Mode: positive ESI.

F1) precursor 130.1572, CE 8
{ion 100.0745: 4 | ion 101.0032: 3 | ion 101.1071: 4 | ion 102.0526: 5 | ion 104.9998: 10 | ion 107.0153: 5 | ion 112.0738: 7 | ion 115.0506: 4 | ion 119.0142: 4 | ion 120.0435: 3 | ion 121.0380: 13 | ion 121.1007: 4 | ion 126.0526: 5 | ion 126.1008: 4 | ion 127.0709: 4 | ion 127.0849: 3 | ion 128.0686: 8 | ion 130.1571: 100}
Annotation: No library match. No confident formula. The spectrum may be mixed. tR 11.8 min.

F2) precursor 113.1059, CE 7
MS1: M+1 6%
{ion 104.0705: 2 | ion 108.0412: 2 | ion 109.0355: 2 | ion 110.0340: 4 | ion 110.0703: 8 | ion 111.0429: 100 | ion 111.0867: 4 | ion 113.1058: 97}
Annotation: Best ion formula, uncertain: C6H13N2+. Possibly formed in the source. tR 11.8 min.

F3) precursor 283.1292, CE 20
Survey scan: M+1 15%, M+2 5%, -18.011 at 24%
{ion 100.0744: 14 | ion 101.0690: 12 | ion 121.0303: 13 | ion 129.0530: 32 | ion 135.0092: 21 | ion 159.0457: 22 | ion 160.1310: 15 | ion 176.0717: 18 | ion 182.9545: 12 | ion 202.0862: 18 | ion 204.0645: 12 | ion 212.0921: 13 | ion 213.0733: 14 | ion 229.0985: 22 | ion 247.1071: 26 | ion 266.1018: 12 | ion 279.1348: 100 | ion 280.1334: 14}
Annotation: Likely metal adduct ion. tR 11.7 min.

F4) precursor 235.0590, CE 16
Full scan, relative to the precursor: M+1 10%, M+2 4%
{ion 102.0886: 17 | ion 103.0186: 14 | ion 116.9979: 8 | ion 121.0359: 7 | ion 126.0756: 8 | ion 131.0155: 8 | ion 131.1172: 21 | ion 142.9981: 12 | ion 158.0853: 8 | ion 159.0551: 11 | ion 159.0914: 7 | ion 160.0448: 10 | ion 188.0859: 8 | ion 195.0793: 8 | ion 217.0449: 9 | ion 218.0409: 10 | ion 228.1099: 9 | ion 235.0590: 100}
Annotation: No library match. No confident formula. Losses from the precursor: C5H8O4 to 103.0186. tR 11.8 min.

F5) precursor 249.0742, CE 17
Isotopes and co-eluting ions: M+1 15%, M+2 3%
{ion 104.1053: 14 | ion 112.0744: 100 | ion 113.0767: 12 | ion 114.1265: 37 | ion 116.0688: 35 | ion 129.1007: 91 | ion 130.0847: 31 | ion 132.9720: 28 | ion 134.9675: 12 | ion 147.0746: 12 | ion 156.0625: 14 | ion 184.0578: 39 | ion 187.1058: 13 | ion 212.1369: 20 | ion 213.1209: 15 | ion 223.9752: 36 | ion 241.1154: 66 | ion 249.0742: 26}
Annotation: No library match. No confident formula. Low-mass fragments fit 147.0746 C5H11N2O3+, 116.0688 C5H10NO2+, 104.1053 C5H14NO+. tR 11.7 min.

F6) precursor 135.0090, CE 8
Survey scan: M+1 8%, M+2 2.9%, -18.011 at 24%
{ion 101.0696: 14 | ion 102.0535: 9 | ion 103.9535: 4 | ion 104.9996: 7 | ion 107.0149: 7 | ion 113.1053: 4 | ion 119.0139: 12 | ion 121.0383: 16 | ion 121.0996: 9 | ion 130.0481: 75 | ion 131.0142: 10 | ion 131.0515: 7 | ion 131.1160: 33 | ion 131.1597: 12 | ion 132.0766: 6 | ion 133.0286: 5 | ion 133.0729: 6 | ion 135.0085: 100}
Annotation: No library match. No confident formula. tR 11.8 min.

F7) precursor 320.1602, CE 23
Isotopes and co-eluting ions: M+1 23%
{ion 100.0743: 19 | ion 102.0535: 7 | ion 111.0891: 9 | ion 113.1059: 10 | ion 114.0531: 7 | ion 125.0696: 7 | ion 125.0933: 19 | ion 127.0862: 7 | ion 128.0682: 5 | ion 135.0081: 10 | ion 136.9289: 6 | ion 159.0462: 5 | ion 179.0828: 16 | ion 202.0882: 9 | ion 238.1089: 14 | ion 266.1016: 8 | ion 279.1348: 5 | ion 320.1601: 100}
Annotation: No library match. No confident formula. Low-mass fragments fit 127.0862 C6H11N2O+, 114.0531 C5H8NO2+, 113.1059 C6H13N2+, 102.0535 C4H8NO2+. tR 11.8 min.

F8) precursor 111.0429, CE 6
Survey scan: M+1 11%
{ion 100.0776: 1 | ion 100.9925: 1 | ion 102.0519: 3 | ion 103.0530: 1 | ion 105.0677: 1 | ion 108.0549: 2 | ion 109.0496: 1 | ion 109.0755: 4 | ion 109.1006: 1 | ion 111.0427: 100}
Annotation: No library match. No confident formula. tR 11.8 min.

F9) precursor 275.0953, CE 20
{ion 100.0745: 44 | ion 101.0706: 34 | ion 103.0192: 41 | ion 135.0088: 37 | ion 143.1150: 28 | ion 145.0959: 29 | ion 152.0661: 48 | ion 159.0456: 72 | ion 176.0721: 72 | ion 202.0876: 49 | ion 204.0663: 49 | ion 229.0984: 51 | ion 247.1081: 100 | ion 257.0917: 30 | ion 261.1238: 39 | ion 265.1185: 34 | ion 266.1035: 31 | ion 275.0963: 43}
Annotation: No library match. No confident formula. tR 11.9 min.

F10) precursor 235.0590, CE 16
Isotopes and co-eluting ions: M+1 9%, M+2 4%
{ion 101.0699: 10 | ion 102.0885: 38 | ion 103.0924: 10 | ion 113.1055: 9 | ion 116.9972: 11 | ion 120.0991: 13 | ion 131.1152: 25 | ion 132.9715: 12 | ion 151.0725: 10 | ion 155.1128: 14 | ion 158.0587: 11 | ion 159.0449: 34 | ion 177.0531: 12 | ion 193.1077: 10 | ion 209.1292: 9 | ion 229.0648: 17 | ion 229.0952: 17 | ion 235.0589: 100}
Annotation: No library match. No confident formula. Low-mass fragments fit 101.0699 C4H9N2O+. tR 11.7 min.

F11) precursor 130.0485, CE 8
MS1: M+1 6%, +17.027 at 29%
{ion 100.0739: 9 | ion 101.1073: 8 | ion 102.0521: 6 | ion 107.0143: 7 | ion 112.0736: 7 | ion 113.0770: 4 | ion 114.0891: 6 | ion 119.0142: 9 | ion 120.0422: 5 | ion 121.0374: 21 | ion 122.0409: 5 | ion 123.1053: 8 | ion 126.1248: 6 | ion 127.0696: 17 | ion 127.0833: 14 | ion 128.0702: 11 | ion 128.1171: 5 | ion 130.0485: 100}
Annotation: Composition C5H8NO3+; not identified further. This scan alone may not settle the call. tR 11.7 min.

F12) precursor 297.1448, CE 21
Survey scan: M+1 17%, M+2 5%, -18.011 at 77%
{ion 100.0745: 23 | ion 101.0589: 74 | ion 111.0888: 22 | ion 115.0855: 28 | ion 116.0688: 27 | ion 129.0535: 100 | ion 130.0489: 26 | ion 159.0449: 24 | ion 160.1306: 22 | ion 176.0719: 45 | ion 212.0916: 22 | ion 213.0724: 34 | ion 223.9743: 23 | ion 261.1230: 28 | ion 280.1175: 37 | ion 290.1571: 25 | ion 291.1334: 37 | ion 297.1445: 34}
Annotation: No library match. Formula candidates: C11H25N2O5S+ (56% of fragment height). Losses from the precursor: NH3 to 280.1175, 2 H2O to 261.1230. Low-mass fragments fit 130.0489 C5H8NO3+, 116.0688 C5H10NO2+, 115.0855 C5H11N2O+. tR 11.7 min.

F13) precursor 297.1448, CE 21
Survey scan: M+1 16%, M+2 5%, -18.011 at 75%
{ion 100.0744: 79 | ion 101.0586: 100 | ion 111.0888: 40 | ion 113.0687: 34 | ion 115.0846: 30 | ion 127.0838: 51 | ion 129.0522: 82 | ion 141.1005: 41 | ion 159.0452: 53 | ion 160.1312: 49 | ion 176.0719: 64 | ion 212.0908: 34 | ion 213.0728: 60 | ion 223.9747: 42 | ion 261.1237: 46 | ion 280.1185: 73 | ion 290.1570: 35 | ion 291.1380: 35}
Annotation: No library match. No confident formula. Losses from the precursor: NH3 to 280.1185, 2 H2O to 261.1237. tR 11.8 min.

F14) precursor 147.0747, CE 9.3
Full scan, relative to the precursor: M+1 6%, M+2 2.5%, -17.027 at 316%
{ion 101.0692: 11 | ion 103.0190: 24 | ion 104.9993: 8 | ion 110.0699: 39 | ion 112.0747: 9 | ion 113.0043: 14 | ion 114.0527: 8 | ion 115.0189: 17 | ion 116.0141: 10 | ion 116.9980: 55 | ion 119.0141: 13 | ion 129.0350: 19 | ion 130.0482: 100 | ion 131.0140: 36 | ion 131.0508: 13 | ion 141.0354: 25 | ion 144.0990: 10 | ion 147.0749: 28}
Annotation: Best ion formula, uncertain: C5H11N2O3+. Another ion of the same compound would help confirm this. Much of the strong signal is not assigned to this ion. tR 11.6 min.

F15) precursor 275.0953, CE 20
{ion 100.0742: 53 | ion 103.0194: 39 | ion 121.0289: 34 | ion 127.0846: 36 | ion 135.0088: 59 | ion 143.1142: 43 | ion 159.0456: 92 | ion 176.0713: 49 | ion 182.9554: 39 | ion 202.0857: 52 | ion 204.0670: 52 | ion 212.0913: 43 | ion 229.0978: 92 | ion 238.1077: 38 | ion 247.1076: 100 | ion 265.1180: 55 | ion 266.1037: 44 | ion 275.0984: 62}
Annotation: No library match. No confident formula. tR 11.7 min.

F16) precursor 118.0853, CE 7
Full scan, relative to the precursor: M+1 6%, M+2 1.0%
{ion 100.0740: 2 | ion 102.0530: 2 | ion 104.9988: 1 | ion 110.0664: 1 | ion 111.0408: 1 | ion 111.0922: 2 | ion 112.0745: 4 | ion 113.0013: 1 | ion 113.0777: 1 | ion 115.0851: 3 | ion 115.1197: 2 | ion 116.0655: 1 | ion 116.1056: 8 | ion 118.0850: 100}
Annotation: Composition C5H12NO2+; not identified further. tR 11.8 min.

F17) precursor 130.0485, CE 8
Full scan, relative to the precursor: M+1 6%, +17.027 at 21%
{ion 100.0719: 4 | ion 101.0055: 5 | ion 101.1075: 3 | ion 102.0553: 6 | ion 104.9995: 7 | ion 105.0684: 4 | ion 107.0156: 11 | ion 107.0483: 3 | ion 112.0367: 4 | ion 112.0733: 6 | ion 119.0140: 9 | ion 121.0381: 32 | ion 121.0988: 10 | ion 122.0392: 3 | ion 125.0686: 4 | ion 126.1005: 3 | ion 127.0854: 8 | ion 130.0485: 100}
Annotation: Best ion formula, uncertain: C5H8NO3+. tR 11.8 min.

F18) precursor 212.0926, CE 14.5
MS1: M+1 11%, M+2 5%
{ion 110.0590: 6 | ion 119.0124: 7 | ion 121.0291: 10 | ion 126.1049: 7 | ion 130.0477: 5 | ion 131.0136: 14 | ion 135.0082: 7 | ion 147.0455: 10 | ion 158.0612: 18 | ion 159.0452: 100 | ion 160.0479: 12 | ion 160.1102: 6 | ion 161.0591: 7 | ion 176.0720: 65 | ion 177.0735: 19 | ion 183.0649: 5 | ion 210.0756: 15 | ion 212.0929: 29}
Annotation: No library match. Formula candidates: C7H18NO4S+ (43% of fragment height). Losses from the precursor: 2 H2O to 176.0720, 3 H2O to 158.0612. tR 11.8 min.

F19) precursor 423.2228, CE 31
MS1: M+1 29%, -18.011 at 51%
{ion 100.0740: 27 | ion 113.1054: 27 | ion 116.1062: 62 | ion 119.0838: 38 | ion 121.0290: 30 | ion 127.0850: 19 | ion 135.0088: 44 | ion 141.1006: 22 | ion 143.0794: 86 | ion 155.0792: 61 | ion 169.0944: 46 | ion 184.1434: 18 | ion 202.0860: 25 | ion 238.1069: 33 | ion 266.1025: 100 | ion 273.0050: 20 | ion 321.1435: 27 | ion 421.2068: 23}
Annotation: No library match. No confident formula. Low-mass fragments fit 143.0794 C6H11N2O2+, 119.0838 C9H11+, 116.1062 C6H14NO+. tR 11.6 min.

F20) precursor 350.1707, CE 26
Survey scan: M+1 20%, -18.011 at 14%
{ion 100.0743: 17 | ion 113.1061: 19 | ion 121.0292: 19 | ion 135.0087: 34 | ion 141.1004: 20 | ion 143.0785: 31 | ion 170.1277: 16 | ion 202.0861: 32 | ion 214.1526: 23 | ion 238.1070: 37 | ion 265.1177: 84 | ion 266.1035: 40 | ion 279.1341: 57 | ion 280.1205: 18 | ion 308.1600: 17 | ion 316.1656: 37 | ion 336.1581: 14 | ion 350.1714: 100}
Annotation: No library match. No confident formula. Losses from the precursor: C2H2O to 308.1600. Low-mass fragments fit 113.1061 C6H13N2+. tR 11.9 min.

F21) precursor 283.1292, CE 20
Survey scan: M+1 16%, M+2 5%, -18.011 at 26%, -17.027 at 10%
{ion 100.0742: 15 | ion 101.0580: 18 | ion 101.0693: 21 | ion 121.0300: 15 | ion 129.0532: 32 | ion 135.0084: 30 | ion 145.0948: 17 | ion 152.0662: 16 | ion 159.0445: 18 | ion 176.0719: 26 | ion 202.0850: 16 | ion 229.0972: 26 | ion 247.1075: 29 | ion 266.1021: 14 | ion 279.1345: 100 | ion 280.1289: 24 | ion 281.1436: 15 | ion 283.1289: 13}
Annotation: Likely metal adduct ion. tR 11.8 min.

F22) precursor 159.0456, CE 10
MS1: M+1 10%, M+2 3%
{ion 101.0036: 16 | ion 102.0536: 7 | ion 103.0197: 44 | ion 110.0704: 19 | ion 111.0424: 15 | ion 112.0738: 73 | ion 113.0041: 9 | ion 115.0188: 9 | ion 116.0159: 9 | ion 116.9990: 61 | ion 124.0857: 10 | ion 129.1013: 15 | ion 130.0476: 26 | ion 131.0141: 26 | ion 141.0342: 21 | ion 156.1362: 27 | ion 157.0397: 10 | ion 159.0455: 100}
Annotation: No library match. No confident formula. Losses from the precursor: H2O to 141.0342, C2H4 to 131.0141, C3H6 to 116.9990, CH4S to 111.0424. tR 11.7 min.

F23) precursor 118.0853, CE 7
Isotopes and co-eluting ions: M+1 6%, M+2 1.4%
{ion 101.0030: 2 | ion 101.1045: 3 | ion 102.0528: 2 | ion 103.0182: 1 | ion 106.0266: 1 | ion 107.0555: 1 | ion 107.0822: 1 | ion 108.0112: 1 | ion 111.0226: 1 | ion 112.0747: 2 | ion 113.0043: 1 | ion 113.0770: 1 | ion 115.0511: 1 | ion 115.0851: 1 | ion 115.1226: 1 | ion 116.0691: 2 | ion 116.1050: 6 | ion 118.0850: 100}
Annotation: Composition C5H12NO2+; not identified further. This scan alone may not settle the call. tR 11.7 min.

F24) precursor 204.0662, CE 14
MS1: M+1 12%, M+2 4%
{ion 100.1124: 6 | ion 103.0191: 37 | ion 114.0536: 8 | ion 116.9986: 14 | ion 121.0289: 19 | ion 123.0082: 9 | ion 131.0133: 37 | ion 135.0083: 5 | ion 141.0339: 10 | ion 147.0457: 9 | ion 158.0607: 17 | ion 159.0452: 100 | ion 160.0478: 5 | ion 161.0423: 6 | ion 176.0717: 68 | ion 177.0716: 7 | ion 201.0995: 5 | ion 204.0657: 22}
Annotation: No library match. No confident formula. Losses from the precursor: CO to 176.0717, CH3NO to 159.0452, CH2O2 to 158.0607. Low-mass fragments fit 114.0536 C5H8NO2+. tR 11.7 min.

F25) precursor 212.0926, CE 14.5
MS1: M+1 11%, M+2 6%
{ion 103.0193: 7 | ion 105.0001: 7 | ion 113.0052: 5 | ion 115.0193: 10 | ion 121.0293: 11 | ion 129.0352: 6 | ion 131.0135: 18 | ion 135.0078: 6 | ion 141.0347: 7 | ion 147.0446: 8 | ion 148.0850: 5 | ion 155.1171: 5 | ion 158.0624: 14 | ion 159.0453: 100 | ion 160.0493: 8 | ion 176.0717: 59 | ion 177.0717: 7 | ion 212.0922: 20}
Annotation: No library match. Formula candidates: C7H18NO4S+ (51% of fragment height). Losses from the precursor: 2 H2O to 176.0717, C3H9NO2 to 121.0293. Low-mass fragments fit 148.0850 C8H10N3+. tR 11.7 min.

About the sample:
Species: Homo sapiens
Acquired on: Agilent 6550 QTOF
Sample metadata: method: HILIC positive mode; material: follicular fluid; sample source: Follicular fluid; fertility status: Control
Dataset: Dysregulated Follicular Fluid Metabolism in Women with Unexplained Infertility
